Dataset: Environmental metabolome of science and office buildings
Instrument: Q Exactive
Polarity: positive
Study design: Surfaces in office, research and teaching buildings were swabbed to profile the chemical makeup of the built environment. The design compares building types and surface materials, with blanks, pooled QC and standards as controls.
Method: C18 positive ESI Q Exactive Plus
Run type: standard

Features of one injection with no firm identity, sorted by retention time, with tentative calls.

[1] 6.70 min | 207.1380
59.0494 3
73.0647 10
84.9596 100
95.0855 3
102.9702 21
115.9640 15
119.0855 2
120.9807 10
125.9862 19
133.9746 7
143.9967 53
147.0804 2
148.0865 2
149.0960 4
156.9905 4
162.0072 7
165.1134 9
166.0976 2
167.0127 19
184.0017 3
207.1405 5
Tentative composition C13H19O2+. May be an in-source fragment. Some main peaks are unassigned, so the spectrum may be mixed.

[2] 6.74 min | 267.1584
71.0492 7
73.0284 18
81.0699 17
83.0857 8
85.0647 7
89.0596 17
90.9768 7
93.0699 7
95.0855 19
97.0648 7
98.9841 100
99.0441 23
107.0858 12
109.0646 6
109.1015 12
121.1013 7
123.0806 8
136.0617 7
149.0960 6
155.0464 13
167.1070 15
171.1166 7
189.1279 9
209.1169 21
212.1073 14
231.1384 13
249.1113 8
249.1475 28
Likely formula C15H22O4 ([M+H]+, ion C15H23O4+).
Fragment ions: 71.0492 C4H7O+; 73.0284 C3H5O2+; 81.0699 C6H9+; 83.0857 C6H11+; 85.0647 C5H9O+; 93.0699 C7H9+; 95.0855 C7H11+; 97.0648 C6H9O+; 99.0441 C5H7O2+; 107.0858 C8H11+; 109.0646 C7H9O+; 109.1015 C8H13+; 121.1013 C9H13+; 123.0806 C8H11O+; 149.0960 C10H13O+; 167.1070 C10H15O2+; 171.1166 C13H15+; 189.1279 C13H17O+; 209.1169 C12H17O3+; 231.1384 C15H19O2+; 249.1475 C15H21O3+

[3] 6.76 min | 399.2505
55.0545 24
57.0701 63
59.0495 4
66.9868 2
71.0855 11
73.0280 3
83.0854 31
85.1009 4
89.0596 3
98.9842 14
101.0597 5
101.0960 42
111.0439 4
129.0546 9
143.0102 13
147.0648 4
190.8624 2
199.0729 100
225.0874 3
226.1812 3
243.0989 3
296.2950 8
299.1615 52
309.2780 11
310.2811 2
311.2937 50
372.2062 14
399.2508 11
Likely Tri(butoxyethyl)phosphate, CCCCOCCOP(=O)(OCCOCCCC)OCCOCCCC (C18H39O7P, [M+H]+).
Candidates for C18H39O7P [M+H]+, with the chance of each: Tri(butoxyethyl)phosphate, CCCCOCCOP(=O)(OCCOCCCC)OCCOCCCC, p=78%; other, p=22%
Fragment ions: 55.0545 C4H7+; 57.0701 C4H9+ (*CCCC); 71.0855 C5H11+; 83.0854 C6H11+; 85.1009 C6H13+; 98.9842 H4O4P+; 101.0597 C5H9O2+; 101.0960 C6H13O+ (*CCOCCCC); 129.0546 C6H9O3+; 143.0102 C2H8O5P+; 199.0729 C6H16O5P+; 299.1615 C12H28O6P+ (*OP(=O)(OCCOCCCC)OCCOCCCC); 399.2508 C18H40O7P+ precursor

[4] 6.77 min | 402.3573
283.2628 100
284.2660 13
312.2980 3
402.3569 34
Tentative composition C23H48NO4+.
Candidates for C23H48NO4 [M]+, with the chance of each: 2-hexadecanoyloxyethyl-bis(2-hydroxyethyl)-methylazanium, CCCCCCCCCCCCCCCC(=O)OCC[N+](C)(CCO)CCO, p=30%; other, p=70%
Fragment ions: 283.2628 C18H35O2+; 402.3569 C23H48NO4+ precursor

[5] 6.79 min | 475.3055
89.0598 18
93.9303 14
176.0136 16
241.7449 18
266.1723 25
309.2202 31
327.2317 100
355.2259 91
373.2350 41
Tentative composition C28H43O6+.
Candidates for C28H42O6 [M+H]+, with the chance of each: CC(C)CC(=O)OC1CC2(O)C3CCC4CC(O)CCC4(C)C3CCC2(C)C1C1=CC(=O)OC1, p=7%; CCCCCC(CCC1C(O)CC2Cc3c(cccc3OCC(=O)O)CC21)OC1CCCCO1, p=5%; other, p=88%
Fragment ions: 309.2202 C22H29O+; 327.2317 C22H31O2+; 355.2259 C23H31O3+

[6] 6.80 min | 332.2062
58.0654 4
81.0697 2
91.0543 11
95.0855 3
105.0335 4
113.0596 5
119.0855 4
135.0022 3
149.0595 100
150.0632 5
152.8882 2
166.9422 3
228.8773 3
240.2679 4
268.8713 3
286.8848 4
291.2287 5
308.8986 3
Tentative composition C16H30NO6+. The call may need more than this one scan.
Fragment ions: 91.0543 C7H7+; 105.0335 C7H5O+; 113.0596 C6H9O2+; 119.0855 C9H11+; 149.0595 C9H9O2+

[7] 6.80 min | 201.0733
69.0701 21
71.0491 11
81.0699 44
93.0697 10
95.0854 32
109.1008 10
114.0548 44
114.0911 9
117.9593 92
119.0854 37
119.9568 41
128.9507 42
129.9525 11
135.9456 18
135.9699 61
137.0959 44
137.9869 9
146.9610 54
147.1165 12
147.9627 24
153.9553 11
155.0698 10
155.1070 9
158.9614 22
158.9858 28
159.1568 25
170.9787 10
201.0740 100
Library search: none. No confident formula. Small ions: 71.0491 C4H7O+, 69.0701 C5H9+.

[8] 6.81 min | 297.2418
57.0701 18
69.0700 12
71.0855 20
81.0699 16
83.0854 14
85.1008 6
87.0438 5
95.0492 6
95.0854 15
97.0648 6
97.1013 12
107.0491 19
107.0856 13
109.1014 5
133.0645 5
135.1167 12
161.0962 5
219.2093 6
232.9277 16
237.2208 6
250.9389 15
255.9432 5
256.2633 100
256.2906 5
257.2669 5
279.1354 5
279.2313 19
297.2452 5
Composition C18H33O3+; not identified further.
Fragment ions: 57.0701 C4H9+; 69.0700 C5H9+; 71.0855 C5H11+; 81.0699 C6H9+; 83.0854 C6H11+; 85.1008 C6H13+; 87.0438 C4H7O2+; 95.0492 C6H7O+; 95.0854 C7H11+; 97.0648 C6H9O+; 97.1013 C7H13+; 107.0491 C7H7O+; 107.0856 C8H11+; 109.1014 C8H13+; 133.0645 C9H9O+; 135.1167 C10H15+; 161.0962 C11H13O+; 237.2208 C16H29O+; 279.2313 C18H31O2+; 297.2452 C18H33O3+ precursor

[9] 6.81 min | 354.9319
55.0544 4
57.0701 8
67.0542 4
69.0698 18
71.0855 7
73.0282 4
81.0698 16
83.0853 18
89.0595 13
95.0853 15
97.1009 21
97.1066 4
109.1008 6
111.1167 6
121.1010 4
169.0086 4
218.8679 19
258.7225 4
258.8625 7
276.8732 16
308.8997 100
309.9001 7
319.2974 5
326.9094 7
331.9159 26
Likely inorganic or metal-containing ion.

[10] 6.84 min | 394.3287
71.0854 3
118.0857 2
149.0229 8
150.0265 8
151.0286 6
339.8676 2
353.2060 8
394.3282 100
Composition C22H45NNaO3+; not identified further. This ion alone may not settle the call.

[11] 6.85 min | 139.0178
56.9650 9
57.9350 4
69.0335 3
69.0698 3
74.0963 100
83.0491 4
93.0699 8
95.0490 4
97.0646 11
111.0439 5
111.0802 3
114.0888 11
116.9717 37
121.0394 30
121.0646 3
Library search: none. No confident formula.

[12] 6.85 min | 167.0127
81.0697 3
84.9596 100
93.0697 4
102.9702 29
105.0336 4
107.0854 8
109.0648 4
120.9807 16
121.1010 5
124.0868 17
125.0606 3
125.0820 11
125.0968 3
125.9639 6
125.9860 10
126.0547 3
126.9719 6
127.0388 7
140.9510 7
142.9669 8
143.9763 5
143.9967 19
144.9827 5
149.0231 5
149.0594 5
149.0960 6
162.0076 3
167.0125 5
Likely inorganic or metal-containing ion.

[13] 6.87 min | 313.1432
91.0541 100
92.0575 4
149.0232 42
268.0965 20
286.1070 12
[M+H]+ of C19H20O4; a weak lead is Benzyl butyl phthalate, CCCCOC(=O)c1ccccc1C(=O)OCc1ccccc1 or something close to it. Class: Benzene and substituted derivatives.
Candidates for C19H20O4 [M+H]+, with the chance of each: Benzyl butyl phthalate, CCCCOC(=O)c1ccccc1C(=O)OCc1ccccc1, p=52%; other, p=48%
Fragment ions: 91.0541 C7H7+; 149.0232 C8H5O3+

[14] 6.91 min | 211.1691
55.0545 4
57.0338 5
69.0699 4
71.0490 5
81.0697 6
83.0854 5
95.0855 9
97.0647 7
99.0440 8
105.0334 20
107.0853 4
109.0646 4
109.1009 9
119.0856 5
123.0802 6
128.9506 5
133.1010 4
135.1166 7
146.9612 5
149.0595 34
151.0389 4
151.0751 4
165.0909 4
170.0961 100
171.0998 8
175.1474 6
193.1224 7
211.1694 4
Likely formula C13H22O2 ([M+H]+, ion C13H23O2+). Some main peaks are unassigned, so the spectrum may be mixed.

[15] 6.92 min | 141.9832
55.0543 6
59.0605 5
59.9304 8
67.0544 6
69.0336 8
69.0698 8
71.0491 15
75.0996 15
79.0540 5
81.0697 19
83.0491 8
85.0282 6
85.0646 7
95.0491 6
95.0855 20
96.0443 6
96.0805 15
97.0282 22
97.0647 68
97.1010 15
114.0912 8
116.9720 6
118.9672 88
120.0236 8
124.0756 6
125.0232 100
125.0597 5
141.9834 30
Probably not a sample metabolite as such: chromium adduct ion, CrC2H6N2O2+. This scan alone may not settle the call.

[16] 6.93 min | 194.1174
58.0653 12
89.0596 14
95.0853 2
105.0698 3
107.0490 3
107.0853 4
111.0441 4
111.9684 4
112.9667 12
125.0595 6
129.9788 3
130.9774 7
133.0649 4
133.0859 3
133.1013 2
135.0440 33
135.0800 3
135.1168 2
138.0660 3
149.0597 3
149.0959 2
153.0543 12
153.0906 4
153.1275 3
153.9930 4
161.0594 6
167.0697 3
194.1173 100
Likely formula C11H15NO2 ([M+H]+, ion C11H16NO2+).
Candidates for C11H15NO2 [M+H]+, with the chance of each: 3,4-Methylenedioxy-N-methylamphetamine (MDMA), CNC(C)Cc1ccc2c(c1)OCO2, p=5%; CNC(C)Cc1cccc(C(=O)O)c1 (in silico), p=5%; 1,3-Benzodioxolylbutanamine, CCC(N)Cc1ccc2c(c1)OCO2, p=4%; other, p=86%
Fragment ions: 58.0653 C3H8N+; 95.0853 C7H11+; 105.0698 C8H9+; 107.0490 C7H7O+; 107.0853 C8H11+; 111.0441 C6H7O2+; 125.0595 C7H9O2+; 133.0649 C9H9O+; 133.1013 C10H13+; 135.0440 C8H7O2+; 135.0800 C9H11O+; 135.1168 C10H15+; 149.0597 C9H9O2+; 149.0959 C10H13O+; 153.0906 C9H13O2+; 194.1173 C11H16NO2+ precursor

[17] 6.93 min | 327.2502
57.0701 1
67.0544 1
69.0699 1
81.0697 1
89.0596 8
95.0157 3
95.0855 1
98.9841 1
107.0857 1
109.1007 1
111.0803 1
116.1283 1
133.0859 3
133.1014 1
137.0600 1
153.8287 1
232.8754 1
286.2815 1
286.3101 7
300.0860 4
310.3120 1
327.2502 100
Tentative composition C17H36NaO4+.
Fragment ions: 57.0701 C4H9+; 67.0544 C5H7+; 69.0699 C5H9+; 81.0697 C6H9+; 95.0855 C7H11+; 107.0857 C8H11+; 109.1007 C8H13+; 111.0803 C7H11O+; 133.1014 C10H13+; 327.2502 C17H36NaO4+ precursor

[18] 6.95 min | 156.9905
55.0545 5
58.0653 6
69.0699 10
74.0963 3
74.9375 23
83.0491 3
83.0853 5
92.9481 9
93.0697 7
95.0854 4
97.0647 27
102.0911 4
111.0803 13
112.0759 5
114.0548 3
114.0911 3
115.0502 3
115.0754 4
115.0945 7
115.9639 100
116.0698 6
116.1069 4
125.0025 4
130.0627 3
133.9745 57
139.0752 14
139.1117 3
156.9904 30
Likely inorganic or metal-containing ion. This scan alone may not settle the call.

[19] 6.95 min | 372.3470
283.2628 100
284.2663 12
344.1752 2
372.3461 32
Likely 2-hexadecanoyloxyethyl-(2-hydroxyethyl)-dimethylazanium, CCCCCCCCCCCCCCCC(=O)OCC[N+](C)(C)CCO or a close isomer (C22H46NO3, [M]+).
Candidates for C22H46NO3 [M]+, with the chance of each: 2-hexadecanoyloxyethyl-(2-hydroxyethyl)-dimethylazanium, CCCCCCCCCCCCCCCC(=O)OCC[N+](C)(C)CCO, p=82%; other, p=18%
Fragment ions: 283.2628 C18H35O2+; 372.3461 C22H46NO3+ precursor
